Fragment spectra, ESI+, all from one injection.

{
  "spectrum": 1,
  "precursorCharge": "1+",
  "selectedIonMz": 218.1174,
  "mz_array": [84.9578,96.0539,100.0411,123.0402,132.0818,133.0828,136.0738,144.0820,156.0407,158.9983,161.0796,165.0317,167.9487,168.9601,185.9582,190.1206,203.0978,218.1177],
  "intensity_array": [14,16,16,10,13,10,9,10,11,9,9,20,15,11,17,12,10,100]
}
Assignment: No annotation. tR 202 s.

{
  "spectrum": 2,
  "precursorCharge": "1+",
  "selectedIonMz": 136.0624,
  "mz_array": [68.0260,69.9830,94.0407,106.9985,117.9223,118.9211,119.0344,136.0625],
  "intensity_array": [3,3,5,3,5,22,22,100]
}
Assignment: The ion is C5H6N5+. tR 202 s.

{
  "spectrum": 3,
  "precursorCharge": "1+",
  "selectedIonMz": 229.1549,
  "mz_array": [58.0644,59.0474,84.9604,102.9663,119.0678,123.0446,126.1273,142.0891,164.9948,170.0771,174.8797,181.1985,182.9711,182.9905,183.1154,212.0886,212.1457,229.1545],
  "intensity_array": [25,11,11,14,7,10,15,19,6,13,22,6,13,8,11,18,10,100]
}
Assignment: Not annotated. tR 203 s.

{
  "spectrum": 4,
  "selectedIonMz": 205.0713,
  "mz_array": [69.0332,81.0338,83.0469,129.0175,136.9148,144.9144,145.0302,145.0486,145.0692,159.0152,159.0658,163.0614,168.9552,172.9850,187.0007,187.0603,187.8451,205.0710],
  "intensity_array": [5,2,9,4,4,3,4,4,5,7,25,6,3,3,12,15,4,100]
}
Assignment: Best ion formula, uncertain: C8H13O6+. tR 204 s.

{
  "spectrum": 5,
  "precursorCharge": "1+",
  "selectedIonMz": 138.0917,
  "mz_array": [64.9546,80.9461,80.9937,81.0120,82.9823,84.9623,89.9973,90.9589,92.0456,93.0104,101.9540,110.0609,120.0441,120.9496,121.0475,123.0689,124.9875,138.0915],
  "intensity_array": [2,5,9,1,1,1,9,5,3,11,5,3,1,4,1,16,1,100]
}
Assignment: Ion C8H12NO+, likely [M+H]+ of C8H11NO; structure open. tR 205 s.

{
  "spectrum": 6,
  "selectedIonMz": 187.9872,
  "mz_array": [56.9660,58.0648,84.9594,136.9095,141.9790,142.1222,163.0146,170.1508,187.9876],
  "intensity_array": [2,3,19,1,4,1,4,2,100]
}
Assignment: Likely inorganic or metal-containing ion. A better scan would help confirm this. tR 205 s.

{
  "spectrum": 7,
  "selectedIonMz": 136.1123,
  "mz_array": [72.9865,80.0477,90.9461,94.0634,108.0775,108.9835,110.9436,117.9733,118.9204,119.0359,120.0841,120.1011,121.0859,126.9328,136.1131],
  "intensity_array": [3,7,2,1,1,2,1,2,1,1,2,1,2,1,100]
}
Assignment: Best ion formula, uncertain: C9H14N+. tR 206 s.

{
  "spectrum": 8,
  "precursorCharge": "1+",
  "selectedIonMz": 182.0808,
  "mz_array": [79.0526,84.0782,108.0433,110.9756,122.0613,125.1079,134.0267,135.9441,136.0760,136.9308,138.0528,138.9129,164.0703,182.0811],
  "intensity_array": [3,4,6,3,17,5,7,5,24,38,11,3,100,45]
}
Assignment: Best ion formula, uncertain: C9H12NO3+. The call may need more than this one scan. tR 206 s.
Peaks: m/z 182.0811 precursor | m/z 164.0703 C9H10NO2+ | m/z 136.0760 C8H10NO+

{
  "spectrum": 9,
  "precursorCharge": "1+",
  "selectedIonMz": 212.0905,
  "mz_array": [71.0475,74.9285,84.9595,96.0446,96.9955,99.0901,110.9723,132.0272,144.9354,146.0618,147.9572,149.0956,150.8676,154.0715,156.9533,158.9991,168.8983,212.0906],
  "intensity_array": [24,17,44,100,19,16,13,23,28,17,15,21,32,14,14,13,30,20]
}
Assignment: Unknown. tR 209 s.

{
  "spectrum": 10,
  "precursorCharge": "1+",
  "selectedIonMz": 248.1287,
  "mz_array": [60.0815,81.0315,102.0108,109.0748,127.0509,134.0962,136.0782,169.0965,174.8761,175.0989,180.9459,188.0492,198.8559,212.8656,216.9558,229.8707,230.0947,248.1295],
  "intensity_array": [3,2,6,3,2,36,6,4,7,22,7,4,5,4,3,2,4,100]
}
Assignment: Ion C14H18NO3+, likely [M+H]+ of C14H17NO3; structure open. tR 212 s.
Peaks: m/z 248.1295 precursor | m/z 230.0947 C14H14O3+• | m/z 175.0989 C11H13NO+• | m/z 134.0962 C9H12N+ | m/z 60.0815 C3H10N+

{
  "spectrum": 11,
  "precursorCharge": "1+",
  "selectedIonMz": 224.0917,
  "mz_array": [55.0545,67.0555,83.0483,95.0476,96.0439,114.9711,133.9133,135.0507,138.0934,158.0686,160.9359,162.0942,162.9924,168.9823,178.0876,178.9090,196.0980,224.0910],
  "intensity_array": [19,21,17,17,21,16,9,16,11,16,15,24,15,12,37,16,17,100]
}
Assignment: Best ion formula, uncertain: C11H14NO4+. tR 214 s.

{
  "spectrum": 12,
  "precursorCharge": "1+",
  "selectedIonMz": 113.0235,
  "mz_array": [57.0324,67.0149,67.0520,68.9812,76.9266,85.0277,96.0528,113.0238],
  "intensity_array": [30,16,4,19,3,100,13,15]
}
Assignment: Best ion formula, uncertain: C5H5O3+. The call may need more than this one scan. tR 215 s.
Peaks: m/z 113.0238 precursor | m/z 85.0277 C4H5O2+

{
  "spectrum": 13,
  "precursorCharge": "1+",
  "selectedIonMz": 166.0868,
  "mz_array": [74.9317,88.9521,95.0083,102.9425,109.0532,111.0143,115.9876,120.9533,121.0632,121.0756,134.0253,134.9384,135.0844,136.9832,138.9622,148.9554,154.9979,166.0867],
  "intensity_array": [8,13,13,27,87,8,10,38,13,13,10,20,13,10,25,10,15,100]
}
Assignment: Ion C9H12NO2+, likely [M+H]+ of C9H11NO2; structure open. tR 216 s.

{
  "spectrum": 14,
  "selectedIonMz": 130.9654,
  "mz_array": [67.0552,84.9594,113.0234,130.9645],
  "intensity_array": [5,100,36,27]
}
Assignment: Losses from the precursor: CH2O2 to 84.9594. tR 216 s.

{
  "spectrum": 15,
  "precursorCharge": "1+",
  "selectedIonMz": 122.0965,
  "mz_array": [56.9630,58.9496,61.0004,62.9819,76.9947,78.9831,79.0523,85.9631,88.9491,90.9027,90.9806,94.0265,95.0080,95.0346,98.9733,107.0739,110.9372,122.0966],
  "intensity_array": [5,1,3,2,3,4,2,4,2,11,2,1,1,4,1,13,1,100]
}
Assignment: Ion C8H12N+, likely [M+H]+ of C8H11N; structure open. tR 218 s.

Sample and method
Organism or sample type: Mus musculus
MS platform: 6545 Q-TOF LC/MS
Health: ARDS model
Latitude and longitude as deposited: 40.00 N, 83.02 W
Extract: chloroform-methanol-water (1:3:1)
Material: bronchoalveolar lavage fluid
Treatment: LPS ARDS plus IL10 engineered EVs
Dataset: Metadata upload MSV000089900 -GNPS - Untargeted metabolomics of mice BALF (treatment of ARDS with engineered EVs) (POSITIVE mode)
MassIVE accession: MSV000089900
